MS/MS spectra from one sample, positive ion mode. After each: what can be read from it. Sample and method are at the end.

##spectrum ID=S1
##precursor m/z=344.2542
1. [344.251] 29 C17H34N3O4+ (precursor)
2. [342.708] 5
3. [342.211] 5
4. [342.182] 6
5. [326.244] 5 C17H32N3O3+ loss of H2O
6. [257.135] 9
7. [231.167] 14
8. [227.178] 5
9. [227.145] 6
10. [215.138] 7 C10H19N2O3+
11. [214.161] 17
12. [213.159] 100 C11H21N2O2+
13. [211.142] 5
14. [211.104] 5
15. [201.124] 13 C9H17N2O3+
16. [199.179] 8
17. [187.076] 7
18. [186.167] 5
19. [185.165] 78 C10H21N2O+
20. [170.059] 6 C11H8NO+
21. [159.090] 8
22. [155.081] 8 C7H11N2O2+
23. [146.118] 11
24. [132.098] 6
25. [120.082] 10
26. [118.088] 5
27. [110.072] 5
28. [86.097] 74 C5H12N+
$$$$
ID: C17H34N3O4+; most likely C17H33N3O4 as [M+H]+. No structure assigned. A better scan would help confirm this. Confidence 0.74. tR 177 s.
Candidates for C17H33N3O4 [M+H]+, with the chance of each: Val-Ile-Ile, CCC(C)C(NC(=O)C(NC(=O)C(N)C(C)C)C(C)CC)C(=O)O (25%) | Val-Ile-Leu, CCC(C)C(NC(=O)C(N)C(C)C)C(=O)NC(CC(C)C)C(=O)O (5%) | Ile-Val-Ile, CCC(C)C(N)C(=O)NC(C(=O)NC(C(=O)O)C(C)CC)C(C)C (3%) | Ile-Val-Leu, CCC(C)C(N)C(=O)NC(C(=O)NC(CC(C)C)C(=O)O)C(C)C (3%) | Leu-Val-Ile, CCC(C)C(NC(=O)C(NC(=O)C(N)CC(C)C)C(C)C)C(=O)O (3%) | something else (61%)

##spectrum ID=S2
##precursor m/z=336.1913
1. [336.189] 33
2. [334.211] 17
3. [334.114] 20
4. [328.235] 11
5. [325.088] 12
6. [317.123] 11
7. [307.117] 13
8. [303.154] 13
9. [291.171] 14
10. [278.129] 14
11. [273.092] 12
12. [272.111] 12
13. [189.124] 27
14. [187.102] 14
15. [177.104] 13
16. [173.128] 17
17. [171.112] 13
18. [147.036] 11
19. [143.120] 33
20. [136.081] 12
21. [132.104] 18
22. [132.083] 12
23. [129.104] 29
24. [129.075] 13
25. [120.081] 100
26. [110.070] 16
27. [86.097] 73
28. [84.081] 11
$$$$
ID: C17H26N3O4+; most likely C17H25N3O4 as [M+H]+. No structure assigned. tR 177 s.

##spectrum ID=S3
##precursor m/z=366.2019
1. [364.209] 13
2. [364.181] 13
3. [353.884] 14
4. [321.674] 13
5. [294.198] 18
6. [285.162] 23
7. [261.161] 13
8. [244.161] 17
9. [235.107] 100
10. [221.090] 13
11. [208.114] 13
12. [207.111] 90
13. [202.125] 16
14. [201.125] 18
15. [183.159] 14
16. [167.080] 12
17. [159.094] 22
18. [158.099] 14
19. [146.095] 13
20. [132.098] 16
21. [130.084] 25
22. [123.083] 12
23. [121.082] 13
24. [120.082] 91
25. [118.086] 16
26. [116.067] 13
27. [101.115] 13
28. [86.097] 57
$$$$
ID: Low-mass fragments fit 146.095 C10H12N+, 118.086 C5H12NO2+, 86.097 C5H12N+. Often a marker: 86.097 (leucine or isoleucine immonium); isomers are possible. Formula: undetermined. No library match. tR 177 s.

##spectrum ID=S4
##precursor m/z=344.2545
1. [344.256] 52 C17H34N3O4+ (precursor)
2. [342.158] 6
3. [338.859] 6
4. [336.670] 9
5. [336.193] 10
6. [333.745] 6
7. [292.135] 7
8. [231.168] 32
9. [229.150] 6
10. [227.175] 8 C12H23N2O2+
11. [217.115] 8
12. [215.132] 7
13. [214.162] 15
14. [213.159] 100 C11H21N2O2+
15. [191.079] 8
16. [185.164] 72 C10H21N2O+
17. [184.071] 6 C7H10N3O3+
18. [173.101] 7
19. [164.128] 7 C7H18NO3+
20. [163.076] 9 C10H11O2+
21. [159.095] 13
22. [147.113] 17 C6H15N2O2+
23. [143.118] 7 C7H15N2O+
24. [136.076] 10 C8H10NO+
25. [132.103] 7
26. [120.081] 11 C8H10N+
27. [86.097] 75
28. [84.080] 8 C5H10N+
$$$$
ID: C17H34N3O4+; most likely C17H33N3O4 as [M+H]+. No structure assigned. A better scan would help confirm this. Confidence 0.72. tR 177 s.
Candidates for C17H33N3O4 [M+H]+, with the chance of each: Val-Ile-Ile, CCC(C)C(NC(=O)C(NC(=O)C(N)C(C)C)C(C)CC)C(=O)O (25%) | Val-Ile-Leu, CCC(C)C(NC(=O)C(N)C(C)C)C(=O)NC(CC(C)C)C(=O)O (5%) | Ile-Val-Ile, CCC(C)C(N)C(=O)NC(C(=O)NC(C(=O)O)C(C)CC)C(C)C (3%) | Ile-Val-Leu, CCC(C)C(N)C(=O)NC(C(=O)NC(CC(C)C)C(=O)O)C(C)C (3%) | Leu-Val-Ile, CCC(C)C(NC(=O)C(NC(=O)C(N)CC(C)C)C(C)C)C(=O)O (3%) | something else (61%)

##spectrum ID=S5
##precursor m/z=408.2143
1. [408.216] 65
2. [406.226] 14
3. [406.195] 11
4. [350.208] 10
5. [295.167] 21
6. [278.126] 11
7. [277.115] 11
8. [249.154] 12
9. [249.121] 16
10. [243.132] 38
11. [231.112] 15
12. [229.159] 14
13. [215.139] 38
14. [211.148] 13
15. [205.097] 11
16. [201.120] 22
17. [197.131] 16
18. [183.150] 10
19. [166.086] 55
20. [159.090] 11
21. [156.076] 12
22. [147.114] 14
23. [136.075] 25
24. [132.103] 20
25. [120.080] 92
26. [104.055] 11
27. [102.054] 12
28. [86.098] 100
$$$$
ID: Low-mass fragments fit 156.076 C6H10N3O2+, 120.080 C8H10N+, 102.054 C4H8NO2+. Often a marker: 120.080 (phenylalanine immonium); isomers are possible. Formula: undetermined. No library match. tR 178 s.

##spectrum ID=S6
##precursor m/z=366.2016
1. [366.205] 18 C18H28N3O5+ (precursor)
2. [364.212] 5
3. [364.178] 7
4. [317.241] 4
5. [279.176] 5
6. [261.160] 8 C15H21N2O2+
7. [257.086] 6
8. [235.107] 6 C12H15N2O3+
9. [219.097] 5 C8H15N2O5+
10. [202.124] 9
11. [202.100] 5
12. [201.123] 63 C9H17N2O3+
13. [199.182] 5
14. [187.065] 5
15. [175.121] 8
16. [174.128] 8
17. [173.128] 100 C8H17N2O2+
18. [170.059] 9 C11H8NO+
19. [166.083] 16
20. [159.095] 5
21. [136.073] 7
22. [129.101] 5
23. [128.108] 7
24. [121.084] 7
25. [120.082] 37
26. [116.071] 5 C5H10NO2+
27. [112.088] 4 C5H10N3+
28. [86.098] 40
$$$$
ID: [M+H]+ of C18H27N3O5; a weak lead is Ser-Leu-Phe, CC(C)CC(NC(=O)C(N)CO)C(=O)NC(Cc1ccccc1)C(=O)O or something close to it. Class: Polypeptides. Confidence 0.52. tR 180 s.
Candidates for C18H27N3O5 [M+H]+, with the chance of each: Ser-Leu-Phe, CC(C)CC(NC(=O)C(N)CO)C(=O)NC(Cc1ccccc1)C(=O)O (25%) | Ser-Ile-Phe, CCC(C)C(NC(=O)C(N)CO)C(=O)NC(Cc1ccccc1)C(=O)O (7%) | something else (68%)

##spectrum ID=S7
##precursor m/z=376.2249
1. [376.226] 82 C17H34N3O4S+ (precursor)
2. [374.706] 16
3. [374.217] 20
4. [374.181] 12
5. [351.210] 12
6. [339.163] 15
7. [303.219] 13
8. [267.107] 14
9. [263.139] 64
10. [245.131] 73 C11H21N2O2S+
11. [244.093] 19
12. [221.127] 12
13. [219.129] 10
14. [218.134] 15
15. [217.136] 100 C10H21N2OS+
16. [207.119] 11
17. [202.129] 11
18. [199.179] 10 C11H23N2O+
19. [183.148] 19 C10H19N2O+
20. [172.113] 38
21. [169.133] 38 C9H17N2O+
22. [159.083] 13 C8H15OS+
23. [144.104] 15
24. [132.102] 12 C6H14NO2+
25. [120.081] 44 C8H10N+
26. [104.052] 40 C4H10NS+
27. [86.097] 67
28. [84.044] 13 C4H6NO+
$$$$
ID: Tentative composition C17H34N3O4S+. A better scan would help confirm this. Confidence 0.73. tR 181 s.
Candidates for C17H33N3O4S [M+H]+, with the chance of each: Met-Ile-Leu, CCC(C)C(NC(=O)C(N)CCSC)C(=O)NC(CC(C)C)C(=O)O (9%) | Met-Leu-Leu, CSCCC(N)C(=O)NC(CC(C)C)C(=O)NC(CC(C)C)C(=O)O (5%) | Ile-Met-Leu, CCC(C)C(N)C(=O)NC(CCSC)C(=O)NC(CC(C)C)C(=O)O (5%) | Met-Ile-Ile, CCC(C)C(NC(=O)C(NC(=O)C(N)CCSC)C(C)CC)C(=O)O (5%) | Leu-Met-Ile, CCC(C)C(NC(=O)C(CCSC)NC(=O)C(N)CC(C)C)C(=O)O (4%) | something else (72%)

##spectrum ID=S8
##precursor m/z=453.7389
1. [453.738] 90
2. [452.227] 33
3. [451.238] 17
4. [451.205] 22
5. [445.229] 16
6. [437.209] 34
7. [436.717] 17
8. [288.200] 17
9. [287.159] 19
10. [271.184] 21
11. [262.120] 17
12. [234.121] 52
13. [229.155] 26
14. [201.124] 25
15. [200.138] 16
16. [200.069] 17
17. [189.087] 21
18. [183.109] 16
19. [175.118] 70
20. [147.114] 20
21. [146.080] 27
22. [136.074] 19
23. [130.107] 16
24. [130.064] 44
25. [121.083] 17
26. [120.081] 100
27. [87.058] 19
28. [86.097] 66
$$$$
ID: Low-mass fragments fit 130.064 C9H8N+, 120.081 C8H10N+. Often a marker: 130.064 (indole methylene), 120.081 (phenylalanine immonium); isomers are possible. Formula: undetermined. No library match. tR 181 s.

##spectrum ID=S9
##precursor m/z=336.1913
1. [336.189] 20 C17H26N3O4+ (precursor)
2. [330.859] 5
3. [319.114] 5
4. [313.664] 5
5. [307.707] 6
6. [272.071] 5
7. [267.131] 5
8. [259.135] 5
9. [253.079] 5
10. [248.108] 5
11. [239.086] 6
12. [223.150] 6
13. [205.135] 5
14. [202.116] 5
15. [189.046] 5
16. [180.096] 6
17. [172.117] 8
18. [171.112] 83 C8H15N2O2+
19. [167.088] 11
20. [166.085] 62
21. [166.025] 5 C6H4N3O3+
22. [159.093] 8
23. [149.055] 6 C4H9N2O4+
24. [146.025] 5
25. [144.122] 19
26. [143.117] 100 C7H15N2O+
27. [120.081] 46 C8H10N+
28. [86.097] 58 C5H12N+
$$$$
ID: C17H26N3O4+; most likely C17H25N3O4 as [M+H]+. No structure assigned. A better scan would help confirm this. Confidence 0.78. tR 182 s.
Candidates for C17H25N3O4 [M+H]+, with the chance of each: Gly-Leu-Phe, CC(C)CC(NC(=O)CN)C(=O)NC(Cc1ccccc1)C(=O)O (18%) | Leu-Gly-Phe, CC(C)CC(N)C(=O)NCC(=O)NC(Cc1ccccc1)C(=O)O (10%) | Phe-Gly-Leu, CC(C)CC(NC(=O)CNC(=O)C(N)Cc1ccccc1)C(=O)O (5%) | Gly-Ile-Phe, CCC(C)C(NC(=O)CN)C(=O)NC(Cc1ccccc1)C(=O)O (4%) | Ile-Gly-Phe, CCC(C)C(N)C(=O)NCC(=O)NC(Cc1ccccc1)C(=O)O (3%) | something else (60%)

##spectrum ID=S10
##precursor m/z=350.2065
1. [350.205] 66 C18H28N3O4+ (precursor)
2. [348.212] 14
3. [348.177] 8
4. [347.709] 8
5. [343.187] 9
6. [340.678] 9
7. [275.133] 8
8. [233.163] 8 C14H21N2O+
9. [229.158] 10 C16H21O+
10. [220.117] 16
11. [219.113] 52 C12H15N2O2+
12. [205.101] 14 C16H13+
13. [203.136] 14
14. [191.118] 20 C11H15N2O+
15. [186.130] 20
16. [185.127] 79
17. [183.148] 10
18. [166.088] 27
19. [157.133] 100 C8H17N2O+
20. [132.102] 26 C6H14NO2+
21. [130.051] 8
22. [129.101] 11 C6H13N2O+
23. [121.080] 10
24. [120.081] 68 C8H10N+
25. [120.064] 10
26. [86.097] 63 C5H12N+
27. [84.083] 10
28. [84.045] 8 C4H6NO+
$$$$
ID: [M+H]+ of C18H27N3O4; a weak lead is Ala-Leu-Phe, CC(C)CC(NC(=O)C(C)N)C(=O)NC(Cc1ccccc1)C(=O)O or something close to it. Class: Polypeptides. Confidence 0.52. tR 182 s.
Candidates for C18H27N3O4 [M+H]+, with the chance of each: Ala-Leu-Phe, CC(C)CC(NC(=O)C(C)N)C(=O)NC(Cc1ccccc1)C(=O)O (40%) | Ala-Ile-Phe, CCC(C)C(NC(=O)C(C)N)C(=O)NC(Cc1ccccc1)C(=O)O (4%) | Ala-Phe-Leu, CC(C)CC(NC(=O)C(Cc1ccccc1)NC(=O)C(C)N)C(=O)O (3%) | something else (53%)

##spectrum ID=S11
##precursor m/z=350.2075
1. [350.203] 39 C18H28N3O4+ (precursor)
2. [348.224] 10
3. [348.143] 23
4. [342.724] 9
5. [331.147] 11
6. [319.163] 11 C17H23N2O4+ loss of CH5N
7. [304.807] 10
8. [300.109] 9
9. [279.163] 9
10. [256.090] 9
11. [253.017] 8
12. [244.134] 8
13. [242.094] 8
14. [219.110] 43
15. [203.139] 9 C9H19N2O3+
16. [191.117] 23 C11H15N2O+
17. [186.124] 17 C8H16N3O2+
18. [185.125] 59
19. [173.128] 11 C8H17N2O2+
20. [166.089] 27
21. [157.134] 96 C8H17N2O+
22. [152.106] 14 C9H14NO+
23. [147.080] 8 C10H11O+
24. [140.087] 11
25. [132.104] 11
26. [121.086] 11
27. [120.081] 100 C8H10N+
28. [86.098] 54
$$$$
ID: [M+H]+ of C18H27N3O4; a weak lead is Phe-Ala-Leu, CC(C)CC(NC(=O)C(C)NC(=O)C(N)Cc1ccccc1)C(=O)O or something close to it. A better scan would help confirm this. Confidence 0.54. tR 183 s.
Candidates for C18H27N3O4 [M+H]+, with the chance of each: Phe-Ala-Leu, CC(C)CC(NC(=O)C(C)NC(=O)C(N)Cc1ccccc1)C(=O)O (13%) | Phe-Ala-Ile, CCC(C)C(NC(=O)C(C)NC(=O)C(N)Cc1ccccc1)C(=O)O (8%) | Ala-Phe-Leu, CC(C)CC(NC(=O)C(Cc1ccccc1)NC(=O)C(C)N)C(=O)O (5%) | Leu-Ala-Phe, CC(C)CC(N)C(=O)NC(C)C(=O)NC(Cc1ccccc1)C(=O)O (5%) | Ala-Leu-Phe, CC(C)CC(NC(=O)C(C)N)C(=O)NC(Cc1ccccc1)C(=O)O (4%) | something else (65%)

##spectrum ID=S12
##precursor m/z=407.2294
1. [407.228] 64 C20H31N4O5+ (precursor)
2. [405.200] 9
3. [389.214] 8
4. [337.195] 5
5. [336.188] 10
6. [277.153] 10 C15H21N2O3+
7. [277.122] 15
8. [276.133] 22 C14H18N3O3+
9. [275.115] 6
10. [274.115] 14
11. [249.158] 8 C14H21N2O2+
12. [246.124] 8
13. [243.108] 5 C9H15N4O4+
14. [220.116] 7
15. [219.113] 50 C12H15N2O2+
16. [213.087] 6 C9H13N2O4+
17. [192.119] 6
18. [191.117] 29 C11H15N2O+
19. [189.124] 31
20. [187.084] 5
21. [143.118] 8 C7H15N2O+
22. [136.077] 16
23. [132.102] 11 C6H14NO2+
24. [130.066] 8 C9H8N+
25. [129.102] 11 C6H13N2O+
26. [121.089] 5
27. [120.081] 100 C8H10N+
28. [86.097] 24 C5H12N+
$$$$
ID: C20H31N4O5+; most likely C20H30N4O5 as [M+H]+. No structure assigned. Confidence 0.91. tR 183 s.
Candidates for C20H30N4O5 [M+H]+, with the chance of each: CCC(C)C(NC(=O)CNC(=O)C(Cc1ccccc1)NC(=O)C(C)N)C(=O)O (in silico) (10%) | CC(C)CC(NC(=O)CNC(=O)C(Cc1ccccc1)NC(=O)C(C)N)C(=O)O (in silico) (3%) | something else (87%)

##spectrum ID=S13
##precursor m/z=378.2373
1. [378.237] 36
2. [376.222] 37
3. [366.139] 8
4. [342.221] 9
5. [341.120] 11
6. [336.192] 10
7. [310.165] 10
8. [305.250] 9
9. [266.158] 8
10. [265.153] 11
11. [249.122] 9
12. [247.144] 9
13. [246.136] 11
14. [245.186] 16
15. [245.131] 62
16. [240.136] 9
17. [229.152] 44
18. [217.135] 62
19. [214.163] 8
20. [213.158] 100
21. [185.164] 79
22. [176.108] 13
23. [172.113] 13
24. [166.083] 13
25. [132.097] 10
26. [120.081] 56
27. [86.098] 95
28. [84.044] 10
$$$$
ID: Composition C20H32N3O4+; not identified further. tR 183 s.

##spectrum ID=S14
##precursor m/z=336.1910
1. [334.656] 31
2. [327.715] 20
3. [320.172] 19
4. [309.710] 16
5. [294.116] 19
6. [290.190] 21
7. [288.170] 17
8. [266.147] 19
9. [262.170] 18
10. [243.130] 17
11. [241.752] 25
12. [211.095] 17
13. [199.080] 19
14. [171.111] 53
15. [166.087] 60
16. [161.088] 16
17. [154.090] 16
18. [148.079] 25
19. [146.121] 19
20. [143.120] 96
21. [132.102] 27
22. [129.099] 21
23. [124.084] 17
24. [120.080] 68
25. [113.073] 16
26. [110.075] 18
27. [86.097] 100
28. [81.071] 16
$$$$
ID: C17H26N3O4+; most likely C17H25N3O4 as [M+H]+. No structure assigned. tR 183 s.

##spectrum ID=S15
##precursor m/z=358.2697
1. [358.270] 24 C18H36N3O4+ (precursor)
2. [356.216] 5
3. [356.161] 3
4. [348.698] 2
5. [342.195] 2
6. [323.193] 3
7. [313.139] 3
8. [246.187] 3
9. [245.184] 16
10. [243.159] 5 C13H23O4+
11. [231.121] 3
12. [229.119] 4
13. [228.180] 10
14. [227.174] 100 C12H23N2O2+
15. [215.133] 4
16. [201.122] 10 C9H17N2O3+
17. [200.182] 7
18. [199.181] 54 C11H23N2O+
19. [199.129] 3
20. [197.129] 3
21. [159.061] 2
22. [158.064] 3
23. [148.112] 2
24. [132.102] 3
25. [130.069] 2
26. [120.079] 4
27. [116.072] 5
28. [86.097] 49
$$$$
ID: Composition C18H36N3O4+; not identified further. A better scan would help confirm this. Confidence 0.94. tR 184 s.
Candidates for C18H35N3O4 [M+H]+, with the chance of each: Leu-leu-leu, CC(C)CC(N)C(=O)NC(CC(C)C)C(=O)NC(CC(C)C)C(=O)O (15%) | Ile-Ile-Ile, CCC(C)C(N)C(=O)NC(C(=O)NC(C(=O)O)C(C)CC)C(C)CC (9%) | Leu-Ile-Ile, CCC(C)C(NC(=O)C(NC(=O)C(N)CC(C)C)C(C)CC)C(=O)O (5%) | Leu-Leu-Ile, CCC(C)C(NC(=O)C(CC(C)C)NC(=O)C(N)CC(C)C)C(=O)O (5%) | Leu-Ile-Leu, CCC(C)C(NC(=O)C(N)CC(C)C)C(=O)NC(CC(C)C)C(=O)O (4%) | something else (62%)

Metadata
Source: Mus musculus
Mass spectrometer: maXis
Preparation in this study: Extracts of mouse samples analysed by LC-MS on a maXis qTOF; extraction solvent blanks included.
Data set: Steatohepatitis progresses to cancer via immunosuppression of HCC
